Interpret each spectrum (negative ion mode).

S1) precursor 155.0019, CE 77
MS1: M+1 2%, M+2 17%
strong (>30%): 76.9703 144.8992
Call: Tentative composition C3H7O5S-. This scan alone may not settle the call. It comes off at 19.7 min.
Candidates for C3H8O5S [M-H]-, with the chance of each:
- methyl 2,2-dihydroxyethanesulfonate, COS(=O)(=O)CC(O)O (0.06)
- ethoxy methyl sulfate, CCOOS(=O)(=O)OC (0.03)
- 2-hydroxypropan-2-yl hydrogen sulfate, CC(C)(O)OS(=O)(=O)O (0.03)
- none of these (0.88)
Fragment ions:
- m/z 76.9703 CHO2S- (loss of C2H6O3)

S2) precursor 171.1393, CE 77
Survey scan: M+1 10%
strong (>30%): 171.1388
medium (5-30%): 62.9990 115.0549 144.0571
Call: Tentative composition C10H19O2-. It comes off at 19.6 min.

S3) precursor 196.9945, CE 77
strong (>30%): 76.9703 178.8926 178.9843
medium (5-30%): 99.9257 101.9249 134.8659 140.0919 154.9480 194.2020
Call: Likely inorganic or metal-containing ion. The spectrum may be mixed. It comes off at 19.6 min.

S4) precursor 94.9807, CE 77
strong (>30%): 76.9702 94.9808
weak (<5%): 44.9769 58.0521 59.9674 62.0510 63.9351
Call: Composition CH3O3S-; not identified further. This scan alone may not settle the call. It comes off at 19.6 min.
Candidates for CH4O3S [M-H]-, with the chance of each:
- Methanesulfonic acid, CS(=O)(=O)O (0.15)
- C=S(=O)(O)O (0.03)
- none of these (0.82)
Fragment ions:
- m/z 76.9702 CHO2S- (loss of H2O)
- m/z 94.9808 precursor

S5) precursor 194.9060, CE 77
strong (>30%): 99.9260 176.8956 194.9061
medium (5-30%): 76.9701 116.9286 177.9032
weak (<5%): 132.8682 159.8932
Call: Likely inorganic or metal-containing ion. It comes off at 19.7 min.

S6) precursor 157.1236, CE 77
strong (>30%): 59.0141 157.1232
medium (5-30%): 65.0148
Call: Likely formula C9H18O2 ([M-H]-, ion C9H17O2-). This scan alone may not settle the call. The spectrum may be mixed. It comes off at 19.7 min.
Candidates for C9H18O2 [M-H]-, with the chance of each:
- Heptyl acetate, CCCCCCCOC(C)=O (0.29)
- none of these (0.71)
Fragment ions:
- m/z 59.0141 C2H3O2- (loss of C7H14)
- m/z 157.1232 precursor

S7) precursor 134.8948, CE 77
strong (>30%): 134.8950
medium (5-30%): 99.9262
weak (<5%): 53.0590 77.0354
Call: Likely inorganic or metal-containing ion. This scan alone may not settle the call. It comes off at 19.7 min.

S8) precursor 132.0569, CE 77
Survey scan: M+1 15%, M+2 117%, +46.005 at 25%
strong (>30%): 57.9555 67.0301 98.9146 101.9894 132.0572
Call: Likely formula C7H7N3 ([M-H]-, ion C7H6N3-). It comes off at 19.7 min.

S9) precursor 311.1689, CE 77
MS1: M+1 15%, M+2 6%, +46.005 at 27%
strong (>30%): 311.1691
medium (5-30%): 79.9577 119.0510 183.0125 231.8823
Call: Likely C11-LAS, CCCCCCC(CCCC)c1ccc(S(=O)(=O)O)cc1 or a close isomer (C17H28O3S, [M-H]-). Likely class: Benzene and substituted derivatives. It comes off at 19.7 min.
Candidates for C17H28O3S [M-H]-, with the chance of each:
- 4-undecan-3-ylbenzenesulfonic acid, CCCCCCCCC(CC)c1ccc(S(=O)(=O)O)cc1 (0.14)
- C11-LAS, CCCCCCC(CCCC)c1ccc(S(=O)(=O)O)cc1 (0.09)
- 4-undecan-2-ylbenzenesulfonic acid, CCCCCCCCCC(C)c1ccc(S(=O)(=O)O)cc1 (0.04)
- none of these (0.73)
Fragment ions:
- m/z 119.0510 C8H7O- (loss of C9H20O2S)
- m/z 183.0125 C8H7O3S- (loss of C9H20)
- m/z 311.1691 precursor

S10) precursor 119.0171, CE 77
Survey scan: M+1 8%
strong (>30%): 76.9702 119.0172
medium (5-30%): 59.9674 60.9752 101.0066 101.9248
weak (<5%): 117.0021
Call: Tentative composition C4H7O2S-. Likely class: Sulfonyls. It comes off at 19.7 min.
Fragment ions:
- m/z 60.9752 CHOS- (loss of C3H6O)
- m/z 76.9702 CHO2S- (loss of C3H6)
- m/z 101.0066 C4H5OS- (loss of H2O)
- m/z 119.0172 precursor

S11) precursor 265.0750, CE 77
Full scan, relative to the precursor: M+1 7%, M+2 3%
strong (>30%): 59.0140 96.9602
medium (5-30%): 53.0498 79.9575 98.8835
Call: Likely formula C10H18O6S ([M-H]-, ion C10H17O6S-). This scan alone may not settle the call. It comes off at 19.7 min.
Fragment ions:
- m/z 59.0140 C2H3O2-
- m/z 96.9602 HO4S- (loss of C10H16O2)

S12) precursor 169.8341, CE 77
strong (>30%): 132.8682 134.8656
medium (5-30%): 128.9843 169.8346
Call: Likely inorganic or metal-containing ion. This scan alone may not settle the call. It comes off at 19.7 min.

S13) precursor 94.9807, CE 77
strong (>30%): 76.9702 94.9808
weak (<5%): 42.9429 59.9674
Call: Composition CH3O3S-; not identified further. This scan alone may not settle the call. It comes off at 19.7 min.
Candidates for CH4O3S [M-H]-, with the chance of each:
- C=S(=O)(O)O (0.05)
- Methanesulfonic acid, CS(=O)(=O)O (0.05)
- none of these (0.90)
Fragment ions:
- m/z 76.9702 CHO2S- (loss of H2O)
- m/z 94.9808 precursor

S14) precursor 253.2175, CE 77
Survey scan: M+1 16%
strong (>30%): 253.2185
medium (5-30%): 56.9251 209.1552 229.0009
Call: Likely formula C16H30O2 ([M-H]-, ion C16H29O2-). It comes off at 19.7 min.
Fragment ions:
- m/z 209.1552 C13H21O2- (loss of C3H8)
- m/z 253.2185 precursor

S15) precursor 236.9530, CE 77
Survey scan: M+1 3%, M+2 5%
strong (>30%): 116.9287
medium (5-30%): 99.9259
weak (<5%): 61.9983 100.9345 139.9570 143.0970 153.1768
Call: Likely inorganic or metal-containing ion. This scan alone may not settle the call. It comes off at 19.7 min.

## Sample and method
Source: Escherichia coli
MS platform: Thermo Orbitrap Exploris 240
Preparation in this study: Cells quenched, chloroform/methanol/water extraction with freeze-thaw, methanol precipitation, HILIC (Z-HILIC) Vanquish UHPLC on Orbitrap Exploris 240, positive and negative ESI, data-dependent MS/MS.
Time: 0 h
Material: bacterial cell pellet
Strain: clinical isolate
Treatment: untreated growth control
Data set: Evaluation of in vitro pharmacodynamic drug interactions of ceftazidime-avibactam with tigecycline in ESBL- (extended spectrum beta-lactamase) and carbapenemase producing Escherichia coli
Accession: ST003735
